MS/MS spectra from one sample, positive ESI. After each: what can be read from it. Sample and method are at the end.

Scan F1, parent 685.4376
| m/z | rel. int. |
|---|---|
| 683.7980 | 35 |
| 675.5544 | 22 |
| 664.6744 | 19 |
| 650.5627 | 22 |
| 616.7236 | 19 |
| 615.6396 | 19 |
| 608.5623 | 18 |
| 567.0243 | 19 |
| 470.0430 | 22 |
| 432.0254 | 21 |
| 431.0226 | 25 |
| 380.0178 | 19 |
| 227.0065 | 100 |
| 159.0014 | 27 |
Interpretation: Ion formula C42H63NaO4P+; adduct and structure open. This ion alone may not settle the call. tR 728 s.

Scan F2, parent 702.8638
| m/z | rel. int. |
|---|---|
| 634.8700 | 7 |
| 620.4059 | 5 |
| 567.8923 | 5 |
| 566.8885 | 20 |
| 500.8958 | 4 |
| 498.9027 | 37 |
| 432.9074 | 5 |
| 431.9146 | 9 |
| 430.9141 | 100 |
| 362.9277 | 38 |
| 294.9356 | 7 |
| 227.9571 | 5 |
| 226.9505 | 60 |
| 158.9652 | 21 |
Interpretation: Reads as salt cluster ion (C10H6O16F6Na9+). Estimated probability 0.91. tR 744 s.

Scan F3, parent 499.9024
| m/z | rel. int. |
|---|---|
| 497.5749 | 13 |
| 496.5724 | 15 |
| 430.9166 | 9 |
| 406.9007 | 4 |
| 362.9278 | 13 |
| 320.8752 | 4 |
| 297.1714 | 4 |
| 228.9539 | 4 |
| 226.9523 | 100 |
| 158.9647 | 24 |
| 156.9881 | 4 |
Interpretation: Reads as inorganic or metal-containing ion. Estimated probability 0.80. tR 751 s.

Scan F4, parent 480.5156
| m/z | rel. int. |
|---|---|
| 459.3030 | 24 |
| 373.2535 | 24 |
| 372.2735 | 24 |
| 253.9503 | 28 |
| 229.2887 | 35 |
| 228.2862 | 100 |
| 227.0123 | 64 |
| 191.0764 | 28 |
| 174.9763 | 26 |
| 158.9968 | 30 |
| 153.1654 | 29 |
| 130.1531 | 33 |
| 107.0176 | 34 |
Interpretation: Tentative composition C32H66NO+. A better scan would help confirm this. Much of the strong signal is not assigned to this ion. tR 739 s.

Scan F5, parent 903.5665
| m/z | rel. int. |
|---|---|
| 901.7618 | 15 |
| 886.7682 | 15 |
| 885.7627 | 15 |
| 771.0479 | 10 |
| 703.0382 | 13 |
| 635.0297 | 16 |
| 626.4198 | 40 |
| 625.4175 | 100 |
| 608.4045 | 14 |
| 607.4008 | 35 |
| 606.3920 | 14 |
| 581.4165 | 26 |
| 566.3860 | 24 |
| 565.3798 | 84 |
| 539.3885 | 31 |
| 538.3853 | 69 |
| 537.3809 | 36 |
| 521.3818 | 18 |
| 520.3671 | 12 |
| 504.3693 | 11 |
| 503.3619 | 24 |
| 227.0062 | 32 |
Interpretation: [M+H]+ of C55H74N4O7; a weak lead is C=Cc1c(C)c2cc3nc(c4c5nc(cc6[nH]c(cc1[nH]2)c(C)c6CC)C(C)=C5C(=O)OC4(O)C(=O)OC)C(CCC(=O)OCC=C(C)CCCC(C)CCCC(C)CCCC(C)C)C3C or something close to it. A better scan would help confirm this. Estimated probability 0.57. tR 716 s.
Structure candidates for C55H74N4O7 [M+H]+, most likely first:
  C=Cc1c(C)c2cc3nc(c4c5nc(cc6[nH]c(cc1[nH]2)c(C)c6CC)C(C)=C5C(=O)OC4(O)C(=O)OC)C(CCC(=O)OCC=C(C)CCCC(C)CCCC(C)CCCC(C)C)C3C, p=0.57
  none of these, p=0.43

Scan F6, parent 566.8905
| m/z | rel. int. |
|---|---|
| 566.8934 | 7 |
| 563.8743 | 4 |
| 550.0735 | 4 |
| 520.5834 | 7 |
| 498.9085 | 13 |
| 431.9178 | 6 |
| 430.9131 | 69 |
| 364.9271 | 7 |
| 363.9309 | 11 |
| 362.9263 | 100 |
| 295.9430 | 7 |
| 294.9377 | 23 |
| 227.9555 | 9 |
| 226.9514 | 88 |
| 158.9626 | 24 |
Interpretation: Reads as inorganic or metal-containing ion. Estimated probability 0.80. tR 707 s.

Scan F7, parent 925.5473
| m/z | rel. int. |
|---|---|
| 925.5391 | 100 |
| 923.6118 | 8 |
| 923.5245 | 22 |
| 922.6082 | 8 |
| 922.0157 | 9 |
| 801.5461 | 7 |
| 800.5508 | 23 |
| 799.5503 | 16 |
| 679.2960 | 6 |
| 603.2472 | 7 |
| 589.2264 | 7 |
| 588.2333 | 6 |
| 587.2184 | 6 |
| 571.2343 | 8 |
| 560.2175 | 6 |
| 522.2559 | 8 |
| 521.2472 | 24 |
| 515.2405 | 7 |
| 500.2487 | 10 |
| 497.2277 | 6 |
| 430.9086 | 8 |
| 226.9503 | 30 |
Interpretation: Tentative composition C55H74N4NaO7+. This ion alone may not settle the call. tR 710 s.

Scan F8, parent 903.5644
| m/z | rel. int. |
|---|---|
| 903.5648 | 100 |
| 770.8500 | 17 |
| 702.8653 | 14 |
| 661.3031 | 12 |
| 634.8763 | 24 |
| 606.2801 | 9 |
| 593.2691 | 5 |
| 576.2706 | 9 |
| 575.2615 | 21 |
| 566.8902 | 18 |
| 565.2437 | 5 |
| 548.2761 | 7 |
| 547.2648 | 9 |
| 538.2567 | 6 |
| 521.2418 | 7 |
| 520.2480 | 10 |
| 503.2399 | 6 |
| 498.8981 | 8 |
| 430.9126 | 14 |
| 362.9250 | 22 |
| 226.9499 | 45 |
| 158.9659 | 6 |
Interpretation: Tentative composition C55H75N4O7+. A better scan would help confirm this. Much of the strong signal is not assigned to this ion. tR 746 s.

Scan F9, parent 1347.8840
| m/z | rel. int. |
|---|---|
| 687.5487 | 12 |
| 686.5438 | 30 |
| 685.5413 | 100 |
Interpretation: Tentative composition C84H126NaO8P2+. This ion alone may not settle the call. Much of the strong signal is not assigned to this ion. tR 731 s.

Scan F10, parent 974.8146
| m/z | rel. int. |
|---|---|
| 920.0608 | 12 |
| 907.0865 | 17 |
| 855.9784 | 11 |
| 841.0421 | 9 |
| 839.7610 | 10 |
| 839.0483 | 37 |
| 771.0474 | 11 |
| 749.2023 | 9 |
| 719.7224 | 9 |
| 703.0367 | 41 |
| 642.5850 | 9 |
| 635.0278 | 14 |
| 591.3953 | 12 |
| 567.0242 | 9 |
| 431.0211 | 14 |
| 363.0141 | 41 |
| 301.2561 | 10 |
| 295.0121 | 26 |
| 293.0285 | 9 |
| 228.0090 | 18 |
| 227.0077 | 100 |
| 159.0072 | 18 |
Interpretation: Tentative composition C63H108NO6+. Much of the strong signal is not assigned to this ion. tR 722 s.

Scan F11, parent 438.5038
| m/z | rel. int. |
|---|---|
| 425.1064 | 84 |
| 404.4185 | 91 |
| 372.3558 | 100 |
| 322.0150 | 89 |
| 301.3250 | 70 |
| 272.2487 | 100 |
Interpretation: Tentative composition C30H64N+. A better scan would help confirm this. tR 701 s.

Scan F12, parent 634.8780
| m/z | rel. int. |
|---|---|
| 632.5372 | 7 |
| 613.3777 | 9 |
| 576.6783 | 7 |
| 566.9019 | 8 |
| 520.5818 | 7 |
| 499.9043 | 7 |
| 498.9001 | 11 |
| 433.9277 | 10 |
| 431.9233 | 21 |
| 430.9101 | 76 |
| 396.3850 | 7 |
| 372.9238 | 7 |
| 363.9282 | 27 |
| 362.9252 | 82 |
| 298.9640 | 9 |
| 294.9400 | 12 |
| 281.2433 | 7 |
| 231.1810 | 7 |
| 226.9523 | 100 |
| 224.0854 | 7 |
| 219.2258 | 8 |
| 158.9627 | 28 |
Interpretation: Reads as inorganic or metal-containing ion. Estimated probability 0.80. tR 730 s.

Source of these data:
Organism: Cyanobacteria
Acquired on: maXis
Study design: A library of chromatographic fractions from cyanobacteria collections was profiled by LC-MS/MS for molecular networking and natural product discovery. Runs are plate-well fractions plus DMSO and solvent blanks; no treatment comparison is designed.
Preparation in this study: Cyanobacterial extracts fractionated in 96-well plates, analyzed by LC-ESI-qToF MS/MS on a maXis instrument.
Method: LC-ESI-qToF MS/MS, maXis
Title: Cyanobacteria
